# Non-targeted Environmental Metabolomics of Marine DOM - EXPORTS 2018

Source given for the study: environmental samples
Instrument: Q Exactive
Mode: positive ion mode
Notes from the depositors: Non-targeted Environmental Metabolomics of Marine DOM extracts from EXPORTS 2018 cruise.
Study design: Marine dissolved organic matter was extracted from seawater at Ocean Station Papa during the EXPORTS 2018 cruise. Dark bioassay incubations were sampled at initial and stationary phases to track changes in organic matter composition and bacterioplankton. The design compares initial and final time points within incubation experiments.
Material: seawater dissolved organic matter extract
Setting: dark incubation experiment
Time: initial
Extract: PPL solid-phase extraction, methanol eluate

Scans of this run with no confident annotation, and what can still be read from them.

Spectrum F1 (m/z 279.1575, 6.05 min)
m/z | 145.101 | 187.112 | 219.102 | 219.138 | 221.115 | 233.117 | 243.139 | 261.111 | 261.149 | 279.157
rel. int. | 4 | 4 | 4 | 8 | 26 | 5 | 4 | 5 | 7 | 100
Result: Tentative composition C14H24NaO4+. Confidence 0.61.
Annotated peaks: 279.157: C14H24NaO4+ precursor | 221.115: C11H18NaO3+ (loss of C3H6O) | 219.138: C14H19O2+ (loss of H5NaO2) | 187.112: C13H15O+ (loss of CH9NaO3) | 145.101: C11H13+

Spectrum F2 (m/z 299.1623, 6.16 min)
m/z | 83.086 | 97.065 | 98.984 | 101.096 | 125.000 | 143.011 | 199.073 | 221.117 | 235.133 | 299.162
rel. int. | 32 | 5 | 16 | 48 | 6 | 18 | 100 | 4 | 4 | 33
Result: [M+H]+ of C12H27O6P; best candidate, uncertain: Bis(2-butoxyethyl) hydrogen phosphate, CCCCOCCOP(=O)(O)OCCOCCCC. Class: Organic phosphoric acids and derivatives. Confidence 0.60.
Annotated peaks: 299.162: C12H28O6P+ precursor | 199.073: C6H16O5P+ | 143.011: C2H8O5P+ | 125.000: C2H6O4P+ | 101.096: C6H13O+ | 98.984: H4O4P+ | 97.065: C6H9O+ | 83.086: C6H11+
Structure candidates for C12H27O6P [M+H]+, most likely first: Bis(2-butoxyethyl) hydrogen phosphate, CCCCOCCOP(=O)(O)OCCOCCCC, p=0.60 | not listed, p=0.40

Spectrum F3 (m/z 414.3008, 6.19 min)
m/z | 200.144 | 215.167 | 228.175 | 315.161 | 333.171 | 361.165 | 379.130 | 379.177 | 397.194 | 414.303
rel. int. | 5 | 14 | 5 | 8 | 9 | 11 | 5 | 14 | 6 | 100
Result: Not annotated.

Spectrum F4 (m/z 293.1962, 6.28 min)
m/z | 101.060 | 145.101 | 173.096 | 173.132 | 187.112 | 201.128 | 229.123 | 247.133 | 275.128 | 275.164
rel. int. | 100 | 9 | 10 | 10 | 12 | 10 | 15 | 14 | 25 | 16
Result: Likely formula C14H28O6 ([M+H]+, ion C14H29O6+). Confidence 0.88.
Annotated peaks: 173.132: C13H17+ | 145.101: C11H13+ | 101.060: C5H9O2+

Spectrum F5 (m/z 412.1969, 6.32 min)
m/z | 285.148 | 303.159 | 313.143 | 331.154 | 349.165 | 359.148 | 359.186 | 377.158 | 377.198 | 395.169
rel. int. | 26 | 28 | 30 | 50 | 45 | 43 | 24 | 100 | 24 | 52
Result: Likely formula C20H26O8 ([M+NH4]+, ion C20H30NO8+). Confidence 0.95.
Annotated peaks: 359.148: C20H23O6+ (loss of 2 H2O + NH3) | 349.165: C19H25O6+ (loss of CH5NO2) | 331.154: C19H23O5+ (loss of CH7NO3) | 313.143: C19H21O4+ (loss of CH9NO4) | 303.159: C18H23O4+ | 285.148: C18H21O3+

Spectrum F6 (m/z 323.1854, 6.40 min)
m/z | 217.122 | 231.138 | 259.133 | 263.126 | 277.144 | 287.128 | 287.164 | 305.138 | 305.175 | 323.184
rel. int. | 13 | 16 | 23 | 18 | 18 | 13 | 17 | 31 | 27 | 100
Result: Ion formula C18H27O5+; adduct and structure open. Confidence 0.99.
Annotated peaks: 323.184: C18H27O5+ precursor | 305.175: C18H25O4+ (loss of H2O) | 287.164: C18H23O3+ (loss of 2 H2O) | 277.144: C16H21O4+ (loss of C2H6O) | 259.133: C16H19O3+ (loss of C2H8O2) | 231.138: C15H19O2+ (loss of C3H8O3) | 217.122: C14H17O2+

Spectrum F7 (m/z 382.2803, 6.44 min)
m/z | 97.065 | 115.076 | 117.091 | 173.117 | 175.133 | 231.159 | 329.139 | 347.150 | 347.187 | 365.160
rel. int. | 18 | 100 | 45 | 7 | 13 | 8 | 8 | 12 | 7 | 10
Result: Likely formula C18H36O7 ([M+NH4]+, ion C18H40NO7+). This scan alone may not settle the call. Confidence 0.91.
Annotated peaks: 175.133: C9H19O3+ | 173.117: C9H17O3+ | 117.091: C6H13O2+ | 115.076: C6H11O2+ | 97.065: C6H9O+

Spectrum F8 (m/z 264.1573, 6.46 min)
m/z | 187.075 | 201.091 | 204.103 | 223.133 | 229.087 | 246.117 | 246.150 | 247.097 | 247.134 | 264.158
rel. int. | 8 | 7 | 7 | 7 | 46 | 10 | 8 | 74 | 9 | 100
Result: Ion formula C13H23NNaO3+; adduct and structure open. This ion alone may not settle the call.

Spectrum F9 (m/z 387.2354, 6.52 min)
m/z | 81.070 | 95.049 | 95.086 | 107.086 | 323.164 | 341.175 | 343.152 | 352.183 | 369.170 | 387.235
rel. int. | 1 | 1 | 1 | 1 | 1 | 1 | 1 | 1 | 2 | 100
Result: Likely formula C18H36O7 ([M+Na]+, ion C18H36NaO7+). This ion alone may not settle the call. Confidence 0.91.
Annotated peaks: 387.235: C18H36NaO7+ precursor | 107.086: C8H11+ | 95.086: C7H11+ | 95.049: C6H7O+ | 81.070: C6H9+

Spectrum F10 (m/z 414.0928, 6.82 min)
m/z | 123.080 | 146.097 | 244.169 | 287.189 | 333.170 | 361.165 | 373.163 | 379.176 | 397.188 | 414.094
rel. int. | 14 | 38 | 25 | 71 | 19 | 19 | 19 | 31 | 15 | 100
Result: Low-mass fragments fit 146.097 C10H12N+.

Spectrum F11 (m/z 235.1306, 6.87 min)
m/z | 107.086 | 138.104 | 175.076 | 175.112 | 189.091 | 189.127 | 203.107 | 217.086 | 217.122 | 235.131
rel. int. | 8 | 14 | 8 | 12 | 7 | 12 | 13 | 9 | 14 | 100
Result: Likely formula C12H20O3 ([M+Na]+, ion C12H20NaO3+). This ion alone may not settle the call. Confidence 0.87.
Annotated peaks: 235.131: C12H20NaO3+ precursor | 175.112: C12H15O+ (loss of H5NaO2) | 107.086: C8H11+

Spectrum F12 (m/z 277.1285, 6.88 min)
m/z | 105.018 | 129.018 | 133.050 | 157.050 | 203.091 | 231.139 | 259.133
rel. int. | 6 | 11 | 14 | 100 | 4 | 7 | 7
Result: [M+H]+ of C12H20O7; best candidate, uncertain: Triethyl citrate, CCOC(=O)CC(O)(CC(=O)OCC)C(=O)OCC. Confidence 0.62.
Annotated peaks: 203.091: C9H15O5+ (loss of C3H6O2) | 157.050: C7H9O4+ | 133.050: C5H9O4+ | 129.018: C5H5O4+ | 105.018: C3H5O4+
Structure candidates for C12H20O7 [M+H]+, most likely first: Triethyl citrate, CCOC(=O)CC(O)(CC(=O)OCC)C(=O)OCC, p=0.62 | not listed, p=0.38

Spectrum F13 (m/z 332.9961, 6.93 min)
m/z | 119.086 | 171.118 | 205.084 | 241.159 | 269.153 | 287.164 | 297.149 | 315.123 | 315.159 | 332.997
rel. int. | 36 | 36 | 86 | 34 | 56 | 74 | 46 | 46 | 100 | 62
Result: Low-mass fragments fit 119.086 C9H11+.

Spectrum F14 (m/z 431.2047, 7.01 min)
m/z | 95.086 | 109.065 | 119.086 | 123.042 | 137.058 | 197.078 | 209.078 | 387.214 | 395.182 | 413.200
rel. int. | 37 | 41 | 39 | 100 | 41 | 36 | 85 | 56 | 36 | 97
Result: Mass differences fit CO2 to 387.214. Low-mass fragments fit 119.086 C9H11+, 109.065 C7H9O+, 95.086 C7H11+.

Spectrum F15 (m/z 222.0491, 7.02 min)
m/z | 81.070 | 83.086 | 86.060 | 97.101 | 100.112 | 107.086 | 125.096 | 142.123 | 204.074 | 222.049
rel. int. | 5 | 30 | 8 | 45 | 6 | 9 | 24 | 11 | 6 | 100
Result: Likely formula C8H16BrNO ([M+H]+, ion C8H17BrNO+). Class: Fatty Acyls. Confidence 0.90.
Annotated peaks: 222.049: C8H17BrNO+ precursor | 142.123: C8H16NO+ (loss of HBr) | 107.086: C8H11+ | 100.112: C6H14N+ | 97.101: C7H13+ | 86.060: C4H8NO+ | 83.086: C6H11+ | 81.070: C6H9+
Structure candidates for C8H16BrNO [M+H]+, most likely first: 8-bromooctanamide, NC(=O)CCCCCCCBr, p=0.50 | not listed, p=0.50

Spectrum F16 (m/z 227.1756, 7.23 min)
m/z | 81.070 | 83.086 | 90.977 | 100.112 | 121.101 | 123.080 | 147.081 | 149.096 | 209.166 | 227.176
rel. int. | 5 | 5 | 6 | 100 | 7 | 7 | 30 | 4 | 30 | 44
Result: Likely formula C12H22N2O2 ([M+H]+, ion C12H23N2O2+). Confidence 0.78.
Annotated peaks: 227.176: C12H23N2O2+ precursor | 209.166: C12H21N2O+ (loss of H2O) | 149.096: C10H13O+ (loss of C2H10N2O) | 121.101: C9H13+ | 100.112: C6H14N+ | 83.086: C6H11+ | 81.070: C6H9+
Structure candidates for C12H22N2O2 [M+H]+, most likely first: 1,8-diazacyclotetradecane-2,7-dione, O=C1CCCCC(=O)NCCCCCCN1, p=0.45 | not listed, p=0.55

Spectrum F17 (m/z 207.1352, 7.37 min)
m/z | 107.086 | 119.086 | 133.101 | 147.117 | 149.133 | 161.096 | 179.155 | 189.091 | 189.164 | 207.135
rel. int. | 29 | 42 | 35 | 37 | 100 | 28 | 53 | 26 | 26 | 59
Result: Low-mass fragments fit 133.101 C10H13+.

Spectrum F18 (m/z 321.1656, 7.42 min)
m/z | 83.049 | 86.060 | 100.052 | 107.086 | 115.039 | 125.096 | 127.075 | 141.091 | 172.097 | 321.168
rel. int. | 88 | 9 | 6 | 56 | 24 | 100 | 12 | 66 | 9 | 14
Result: Likely formula C13H21NO7 ([M+NH4]+, ion C13H25N2O7+). This ion alone may not settle the call. Confidence 0.79.
Annotated peaks: 321.168: C13H25N2O7+ precursor | 172.097: C8H14NO3+ | 141.091: C8H13O2+ | 127.075: C7H11O2+ | 125.096: C8H13O+ | 115.039: C5H7O3+ | 107.086: C8H11+ | 86.060: C4H8NO+ | 83.049: C5H7O+

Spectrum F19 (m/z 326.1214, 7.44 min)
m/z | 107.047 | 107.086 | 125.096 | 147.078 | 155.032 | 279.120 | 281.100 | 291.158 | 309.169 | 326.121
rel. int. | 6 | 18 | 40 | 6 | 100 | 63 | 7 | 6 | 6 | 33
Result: Likely formula C13H21NO7 ([M+Na]+, ion C13H21NNaO7+). Confidence 0.83.
Annotated peaks: 326.121: C13H21NNaO7+ precursor | 281.100: C12H18NaO6+ (loss of CH3NO) | 155.032: C5H8NaO4+ | 147.078: C8H12NaO+ | 125.096: C8H13O+ | 107.086: C8H11+ | 107.047: C5H8NaO+

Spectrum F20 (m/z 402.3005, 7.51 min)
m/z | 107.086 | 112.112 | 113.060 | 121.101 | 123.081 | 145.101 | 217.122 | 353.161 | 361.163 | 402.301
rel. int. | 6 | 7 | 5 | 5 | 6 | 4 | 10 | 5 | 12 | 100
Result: Tentative composition C25H40NO3+. Confidence 0.57.
Annotated peaks: 402.301: C25H40NO3+ precursor | 217.122: C14H17O2+ | 145.101: C11H13+ | 121.101: C9H13+ | 113.060: C6H9O2+ | 112.112: C7H14N+ | 107.086: C8H11+

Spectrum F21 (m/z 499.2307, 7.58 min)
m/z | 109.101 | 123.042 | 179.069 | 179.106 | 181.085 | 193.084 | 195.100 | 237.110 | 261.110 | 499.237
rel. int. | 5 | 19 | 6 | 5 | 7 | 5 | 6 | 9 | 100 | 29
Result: Tentative composition C26H36NaO8+. Confidence 0.88.
Annotated peaks: 261.110: C13H18NaO4+ | 237.110: C11H18NaO4+ | 195.100: C9H16NaO3+ | 193.084: C9H14NaO3+ | 179.106: C11H15O2+ | 123.042: C5H8NaO2+ | 109.101: C8H13+

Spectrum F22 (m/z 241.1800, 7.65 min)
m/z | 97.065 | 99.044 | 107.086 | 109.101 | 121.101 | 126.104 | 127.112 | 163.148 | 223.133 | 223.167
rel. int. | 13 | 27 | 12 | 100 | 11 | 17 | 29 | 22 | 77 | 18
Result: Likely formula C14H24O3 ([M+H]+, ion C14H25O3+). Confidence 0.83.
Annotated peaks: 163.148: C12H19+ (loss of C2H6O3) | 127.112: C8H15O+ | 121.101: C9H13+ | 109.101: C8H13+ | 107.086: C8H11+ | 99.044: C5H7O2+ | 97.065: C6H9O+

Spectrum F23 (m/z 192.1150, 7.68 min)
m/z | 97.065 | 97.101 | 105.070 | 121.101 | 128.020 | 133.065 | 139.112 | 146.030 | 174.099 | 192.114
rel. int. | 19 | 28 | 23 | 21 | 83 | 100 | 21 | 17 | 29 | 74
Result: Tentative composition C9H19ClNO+. This scan alone may not settle the call.

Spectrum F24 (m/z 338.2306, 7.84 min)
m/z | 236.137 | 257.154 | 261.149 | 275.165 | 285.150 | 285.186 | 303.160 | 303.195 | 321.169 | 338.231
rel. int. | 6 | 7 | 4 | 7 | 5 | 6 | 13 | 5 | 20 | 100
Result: Ion formula C17H33NNaO4+; adduct and structure open. This ion alone may not settle the call.

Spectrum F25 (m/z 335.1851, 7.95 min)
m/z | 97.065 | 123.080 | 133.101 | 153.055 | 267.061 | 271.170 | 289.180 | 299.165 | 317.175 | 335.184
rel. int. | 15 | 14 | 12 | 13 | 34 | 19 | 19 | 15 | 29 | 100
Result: Tentative composition C19H27O5+. Confidence 0.85.
Annotated peaks: 335.184: C19H27O5+ precursor | 317.175: C19H25O4+ (loss of H2O) | 299.165: C19H23O3+ (loss of 2 H2O) | 289.180: C18H25O3+ (loss of CH2O2) | 271.170: C18H23O2+ (loss of CH2O2 + H2O) | 153.055: C8H9O3+ | 133.101: C10H13+ | 97.065: C6H9O+

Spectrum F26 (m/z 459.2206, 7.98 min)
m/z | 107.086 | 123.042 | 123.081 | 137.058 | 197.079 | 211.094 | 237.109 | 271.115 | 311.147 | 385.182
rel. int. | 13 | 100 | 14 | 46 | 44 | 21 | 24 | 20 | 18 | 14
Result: Tentative composition C20H36NaO10+. This ion alone may not settle the call. Confidence 0.78.
Annotated peaks: 385.182: C17H30NaO8+ (loss of C3H6O2) | 311.147: C14H24NaO6+ | 271.115: C11H20NaO6+ | 237.109: C11H18NaO4+ | 211.094: C9H16NaO4+ | 197.079: C8H14NaO4+ | 137.058: C6H10NaO2+ | 123.042: C5H8NaO2+ | 107.086: C8H11+

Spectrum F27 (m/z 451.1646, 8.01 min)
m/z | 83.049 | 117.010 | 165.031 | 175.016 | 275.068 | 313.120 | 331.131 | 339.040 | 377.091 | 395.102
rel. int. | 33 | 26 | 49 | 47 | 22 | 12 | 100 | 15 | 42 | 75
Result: Tentative composition C19H33O8P2+. Confidence 0.61.
Annotated peaks: 395.102: C15H25O8P2+ (loss of C4H8) | 377.091: C15H23O7P2+ (loss of C4H10O) | 339.040: C11H17O8P2+ | 313.120: C15H22O5P+ | 175.016: C6H8O4P+ | 165.031: C5H10O4P+ | 83.049: C5H7O+

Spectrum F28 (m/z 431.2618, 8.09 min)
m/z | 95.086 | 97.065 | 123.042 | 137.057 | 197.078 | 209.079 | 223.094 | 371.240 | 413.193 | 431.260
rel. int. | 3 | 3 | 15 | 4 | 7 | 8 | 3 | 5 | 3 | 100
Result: Formula candidates: C20H40NaO8+, score 0.20. Mass differences fit C2H4O2 to 371.240. Low-mass fragments fit 97.065 C6H9O+, 95.086 C7H11+.

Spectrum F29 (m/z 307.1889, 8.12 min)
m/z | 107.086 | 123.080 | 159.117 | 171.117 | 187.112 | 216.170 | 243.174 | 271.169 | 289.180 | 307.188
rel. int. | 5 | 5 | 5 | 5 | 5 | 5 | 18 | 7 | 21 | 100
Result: Low-mass fragments fit 171.117 C13H15+, 159.117 C12H15+, 107.086 C8H11+.

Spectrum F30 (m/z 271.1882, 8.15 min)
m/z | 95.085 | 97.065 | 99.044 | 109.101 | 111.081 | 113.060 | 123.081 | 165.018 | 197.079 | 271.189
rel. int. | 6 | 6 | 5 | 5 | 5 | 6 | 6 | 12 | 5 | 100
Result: Likely formula C13H28O4 ([M+Na]+, ion C13H28NaO4+). Class: Organooxygen compounds. This ion alone may not settle the call. Confidence 0.84.
Annotated peaks: 271.189: C13H28NaO4+ precursor | 113.060: C6H9O2+ | 111.081: C7H11O+ | 109.101: C8H13+ | 99.044: C5H7O2+ | 97.065: C6H9O+ | 95.085: C7H11+

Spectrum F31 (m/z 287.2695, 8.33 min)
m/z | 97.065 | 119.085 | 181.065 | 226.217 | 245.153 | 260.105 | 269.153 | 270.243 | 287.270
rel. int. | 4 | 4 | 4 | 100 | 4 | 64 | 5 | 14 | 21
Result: Tentative composition C16H35N2O2+. This spectrum alone may not be enough to confirm it. Confidence 0.58.
Annotated peaks: 287.270: C16H35N2O2+ precursor | 270.243: C16H32NO2+ (loss of NH3) | 226.217: C14H28NO+ (loss of C2H7NO) | 119.085: C9H11+ | 97.065: C6H9O+
Structure candidates for C16H34N2O2 [M+H]+, most likely first: N-[2-(2-hydroxyethylamino)ethyl]dodecanamide, CCCCCCCCCCCC(=O)NCCNCCO, p=0.25 | not listed, p=0.75

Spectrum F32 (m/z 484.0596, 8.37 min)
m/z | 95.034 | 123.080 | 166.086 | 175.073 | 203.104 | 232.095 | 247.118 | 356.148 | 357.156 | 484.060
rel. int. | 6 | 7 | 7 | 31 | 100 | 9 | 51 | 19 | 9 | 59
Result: Low-mass fragments fit 166.086 C9H12NO2+.

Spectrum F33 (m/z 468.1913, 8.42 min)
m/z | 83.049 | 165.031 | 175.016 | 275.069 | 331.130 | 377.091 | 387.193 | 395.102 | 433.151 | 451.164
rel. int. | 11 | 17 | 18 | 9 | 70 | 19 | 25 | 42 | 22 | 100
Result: Mass differences fit NH3 to 451.164. Low-mass fragments fit 83.049 C5H7O+.

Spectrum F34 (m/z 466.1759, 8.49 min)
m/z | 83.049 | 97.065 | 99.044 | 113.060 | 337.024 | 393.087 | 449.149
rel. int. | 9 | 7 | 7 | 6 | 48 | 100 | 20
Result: Formula candidates: C28H24N3O4+, score 0.63. If right, neutral C28H23N3O4, [M+H]+. If C28H24N3O4+: fragments: 449.149 C28H21N2O4+, 393.087 C24H13N2O4+, 113.060 C6H9O2+, 99.044 C5H7O2+, 97.065 C6H9O+, 83.049 C5H7O+. Mass differences fit NH3 to 449.149.
